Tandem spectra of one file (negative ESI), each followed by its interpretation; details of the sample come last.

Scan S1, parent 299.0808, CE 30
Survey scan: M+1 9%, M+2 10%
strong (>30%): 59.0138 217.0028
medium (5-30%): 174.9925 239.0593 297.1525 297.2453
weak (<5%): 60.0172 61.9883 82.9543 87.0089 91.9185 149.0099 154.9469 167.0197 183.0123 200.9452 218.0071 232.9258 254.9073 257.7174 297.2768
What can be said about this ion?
Formula candidates: C10H19O8S- (46% of fragment height). Small ions: 59.0138 C2H3O2-. Observed at 91 s.

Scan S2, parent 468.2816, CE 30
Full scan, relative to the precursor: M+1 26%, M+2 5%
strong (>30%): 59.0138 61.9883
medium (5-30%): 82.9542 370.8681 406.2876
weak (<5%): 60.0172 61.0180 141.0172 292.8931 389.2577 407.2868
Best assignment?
Formula candidates: C21H42NO10- (46% of fragment height). Small ions: 59.0138 C2H3O2-. Observed at 91 s.

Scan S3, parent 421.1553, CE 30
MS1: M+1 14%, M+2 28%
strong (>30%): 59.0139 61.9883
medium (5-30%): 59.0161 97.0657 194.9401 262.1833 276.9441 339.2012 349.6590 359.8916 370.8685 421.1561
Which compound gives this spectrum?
Formula candidates: C27H21N2O3- (41% of fragment height); C19H25N4O5S- (41% of fragment height). Small ions: 97.0657 C6H9O-, 59.0139 C2H3O2-. Observed at 92 s.

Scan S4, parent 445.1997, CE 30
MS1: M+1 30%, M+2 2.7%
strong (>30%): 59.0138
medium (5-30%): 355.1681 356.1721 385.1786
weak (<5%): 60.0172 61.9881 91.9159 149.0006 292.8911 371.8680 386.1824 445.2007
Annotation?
Precursor loses C2H4O2 to 385.1786. Small ions: 59.0138 C2H3O2-. Observed at 93 s.

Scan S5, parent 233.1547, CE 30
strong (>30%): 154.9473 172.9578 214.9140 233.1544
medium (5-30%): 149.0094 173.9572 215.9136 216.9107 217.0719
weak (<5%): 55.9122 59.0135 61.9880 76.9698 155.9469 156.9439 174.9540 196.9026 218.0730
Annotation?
Reads as inorganic or metal-containing ion. The spectrum may be mixed. Observed at 94 s.

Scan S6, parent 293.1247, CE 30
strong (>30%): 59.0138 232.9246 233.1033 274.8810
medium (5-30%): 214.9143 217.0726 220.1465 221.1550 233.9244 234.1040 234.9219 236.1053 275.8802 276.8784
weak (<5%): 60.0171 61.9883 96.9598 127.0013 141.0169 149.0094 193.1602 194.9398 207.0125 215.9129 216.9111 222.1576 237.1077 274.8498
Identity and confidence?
Precursor loses C2H4O2 to 233.1033. Small ions: 59.0138 C2H3O2-. The spectrum may be mixed. Observed at 94 s.

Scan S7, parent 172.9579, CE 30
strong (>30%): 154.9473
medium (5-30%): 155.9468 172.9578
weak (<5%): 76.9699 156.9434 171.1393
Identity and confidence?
Formula candidates: C5H2ClN2OS- (56% of fragment height). Precursor loses H2O to 154.9473. Observed at 95 s.

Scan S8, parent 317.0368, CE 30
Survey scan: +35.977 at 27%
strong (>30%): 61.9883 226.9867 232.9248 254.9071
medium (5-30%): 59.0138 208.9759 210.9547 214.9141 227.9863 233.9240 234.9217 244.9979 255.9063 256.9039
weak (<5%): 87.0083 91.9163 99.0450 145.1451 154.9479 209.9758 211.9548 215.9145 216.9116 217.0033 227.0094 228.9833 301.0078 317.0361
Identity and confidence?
Reads as inorganic or metal-containing ion. Observed at 96 s.

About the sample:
Sample origin: Homo sapiens
MS platform: Thermo Q Exactive Orbitrap
Preparation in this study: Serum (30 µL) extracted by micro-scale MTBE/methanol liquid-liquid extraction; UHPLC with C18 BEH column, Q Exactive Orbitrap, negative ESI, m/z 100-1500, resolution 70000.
Clinical group: treatment-resistant depression
Material: blood serum
This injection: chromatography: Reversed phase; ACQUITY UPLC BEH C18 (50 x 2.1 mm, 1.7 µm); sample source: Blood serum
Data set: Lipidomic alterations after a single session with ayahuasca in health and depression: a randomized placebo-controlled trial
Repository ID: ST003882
